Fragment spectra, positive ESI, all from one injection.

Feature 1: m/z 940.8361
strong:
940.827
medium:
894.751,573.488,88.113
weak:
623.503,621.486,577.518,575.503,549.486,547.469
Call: Ion formula probably C60H110NO6+. Confidence 0.86. Elutes at 10.1 min.
Peaks:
  940.827 C60H110NO6+ (precursor)
  577.518 C37H69O4+
  575.503 C37H67O4+
  573.488 C37H65O4+
  549.486 C35H65O4+
  547.469 C35H63O4+

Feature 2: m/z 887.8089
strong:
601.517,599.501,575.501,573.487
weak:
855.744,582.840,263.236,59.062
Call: Ion formula probably C57H107O6+. This ion alone may not settle the call. Confidence 0.82. Elutes at 10.2 min.
Peaks:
  601.517 C39H69O4+
  575.501 C37H67O4+
  573.487 C37H65O4+
  263.236 C18H31O+

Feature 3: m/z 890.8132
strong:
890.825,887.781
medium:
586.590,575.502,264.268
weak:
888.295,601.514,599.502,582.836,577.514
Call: Ion formula C56H108NO6+; adduct and structure open. A better scan would help confirm this. Elutes at 10.2 min.

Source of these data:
Organism: Mus musculus
Study design: Mouse dams were fed control, Mediterranean or Western high-fat diets, with or without bisphenol A, before and during pregnancy and lactation. Offspring were weaned onto control diet and their plasma was profiled by untargeted LC-MS at 10 months. The study asks whether prenatal diet affects metabolic programming.
Time: 10 months
Material: plasma
Treatment: maternal control diet plus BPA
Data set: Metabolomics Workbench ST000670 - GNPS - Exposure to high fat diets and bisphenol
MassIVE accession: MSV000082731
